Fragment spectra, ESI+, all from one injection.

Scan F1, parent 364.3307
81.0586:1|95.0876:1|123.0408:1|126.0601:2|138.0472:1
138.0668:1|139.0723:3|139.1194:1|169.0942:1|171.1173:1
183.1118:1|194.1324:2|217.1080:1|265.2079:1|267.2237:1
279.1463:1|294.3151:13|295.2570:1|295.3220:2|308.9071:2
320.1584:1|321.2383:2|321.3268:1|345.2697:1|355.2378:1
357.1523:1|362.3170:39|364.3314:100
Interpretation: Best ion formula, uncertain: C22H42N3O+. This scan alone may not settle the call. It comes off at 344 s.

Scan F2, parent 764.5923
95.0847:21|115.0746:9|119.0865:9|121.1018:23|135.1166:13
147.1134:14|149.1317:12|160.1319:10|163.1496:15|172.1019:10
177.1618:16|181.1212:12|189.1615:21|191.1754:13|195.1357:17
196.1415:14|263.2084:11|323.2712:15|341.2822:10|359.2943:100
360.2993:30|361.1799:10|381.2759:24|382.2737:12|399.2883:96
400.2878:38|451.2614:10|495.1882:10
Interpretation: By mass alone: 149.1317 C11H17+, 135.1166 C10H15+, 95.0847 C7H11+. It comes off at 315 s.

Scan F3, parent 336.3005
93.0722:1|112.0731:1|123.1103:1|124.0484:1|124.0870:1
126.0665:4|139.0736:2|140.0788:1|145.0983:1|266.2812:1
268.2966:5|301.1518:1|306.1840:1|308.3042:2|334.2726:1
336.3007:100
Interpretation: Precursor loses CO to 308.3042. Ranked ion formulas (unconfirmed): C20H38N3O+ (57% of fragment height). Top candidate: [M+H]+ of C20H37N3O. Assuming C20H38N3O+: fragment formulas: 308.3042 C19H38N3+, 268.2966 C18H38N+, 266.2812 C18H36N+, 126.0665 C5H8N3O+, 124.0870 C6H10N3+. It comes off at 336 s.

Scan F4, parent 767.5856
83.0851:6 C6H11+|95.0835:5|121.1006:8 C9H13+|133.0988:5|135.1153:6 C10H15+
145.1030:4|147.1201:5|149.1296:6|159.1166:4|161.1320:6 C12H17+
175.1465:7 C13H19+|195.1382:7|201.1631:5 C15H21+|209.1513:6 C13H21O2+|215.1796:6
217.1934:5 C16H25+|225.1633:4 C17H21+|247.1652:4|249.1823:6 C16H25O2+|261.1829:4 C17H25O2+
321.2563:5 C24H33+|339.2666:11 C24H35O+|340.2738:6|357.2780:100 C24H37O2+|358.2806:26
359.2820:4|375.2899:13|391.2744:4
Interpretation: [M+H]+ of C48H78O7; a weak lead is CC(CCC(=O)OC1CCC2(C)C(CCC3C2CC(O)C2(C)C(C(C)CCC(=O)O)CCC32)C1)C1CCC2C3CCC4CC(O)CCC4(C)C3CC(O)C12C or something close to it. (p = 0.52). It comes off at 232 s.
Ranked candidates for C48H78O7 [M+H]+: CC(CCC(=O)OC1CCC2(C)C(C1)CC(O)C1C2CCC2(C)C(C(C)CCC(=O)O)CCC12)C1CCC2C3C(O)CC4CC(O)CCC4(C)C3CCC12C (0.12); CC(CCC(=O)OC1CCC2(C)C(CCC3C2CC(O)C2(C)C(C(C)CCC(=O)O)CCC32)C1)C1CCC2C3CCC4CC(O)CCC4(C)C3CC(O)C12C (0.08); CC(CCC(=O)O)C1CCC2C3C(O)CC4CC(OC(=O)CCC(C)C5CCC6C7CCC8CC(O)CCC8(C)C7CC(O)C56C)CCC4(C)C3CCC12C (0.03); CC(CCC(=O)OC1CCC2(C)C(C1)CC(O)C1C2CCC2(C)C(C(C)CCC(=O)O)CCC12)C1CCC2C3CC(O)C4CC(O)CCC4(C)C3CCC12C (0.03); CC(CCC(=O)OC1CC2CC(O)CCC2(C)C2CCC3(C)C(C(C)CCC(=O)O)CCC3C12)C1CCC2C3C(O)CC4CC(O)CCC4(C)C3CCC12C (0.03); other (0.71)

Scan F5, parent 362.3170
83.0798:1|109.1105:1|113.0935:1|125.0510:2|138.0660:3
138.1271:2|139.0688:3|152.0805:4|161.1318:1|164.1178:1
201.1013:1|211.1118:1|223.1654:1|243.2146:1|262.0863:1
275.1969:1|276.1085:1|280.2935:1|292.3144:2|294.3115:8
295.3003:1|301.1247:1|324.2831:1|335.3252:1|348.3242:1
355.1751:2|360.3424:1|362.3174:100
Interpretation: By mass alone: 161.1318 C12H17+, 152.0805 C7H10N3O+, 138.1271 C9H16N+. It comes off at 345 s.

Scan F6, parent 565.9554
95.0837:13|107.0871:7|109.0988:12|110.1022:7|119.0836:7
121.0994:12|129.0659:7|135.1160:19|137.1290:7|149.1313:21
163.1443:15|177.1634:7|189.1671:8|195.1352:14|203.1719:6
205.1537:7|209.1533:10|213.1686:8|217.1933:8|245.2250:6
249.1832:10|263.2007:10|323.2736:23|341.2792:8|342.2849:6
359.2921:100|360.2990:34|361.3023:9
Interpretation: By mass alone: 149.1313 C11H17+, 135.1160 C10H15+. It comes off at 314 s.

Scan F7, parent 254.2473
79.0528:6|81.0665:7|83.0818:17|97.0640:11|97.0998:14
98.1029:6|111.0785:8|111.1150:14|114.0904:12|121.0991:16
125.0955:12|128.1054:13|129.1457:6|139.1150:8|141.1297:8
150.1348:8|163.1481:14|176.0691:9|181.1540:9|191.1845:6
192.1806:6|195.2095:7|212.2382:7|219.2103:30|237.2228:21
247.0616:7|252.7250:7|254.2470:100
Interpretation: Composition C16H32NO+; not identified further. It comes off at 334 s.

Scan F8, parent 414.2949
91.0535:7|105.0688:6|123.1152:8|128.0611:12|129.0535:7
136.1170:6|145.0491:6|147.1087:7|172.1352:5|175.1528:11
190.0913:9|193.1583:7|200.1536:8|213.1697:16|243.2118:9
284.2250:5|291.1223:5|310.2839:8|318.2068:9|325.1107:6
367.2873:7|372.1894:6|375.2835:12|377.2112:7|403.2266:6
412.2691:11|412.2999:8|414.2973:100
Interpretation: By mass alone: 105.0688 C8H9+, 91.0535 C7H7+. Possible markers: 91.0535 (benzyl or tropylium). It comes off at 225 s.

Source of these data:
Species: Homo sapiens
MS platform: maXis
Sample: material: feces; method: reverse phase C18, ESI positive, maXis II; extract: methanol-water (1:1); clinical group: healthy
Project: twin study
Tags: fecal, NAFLD, twins
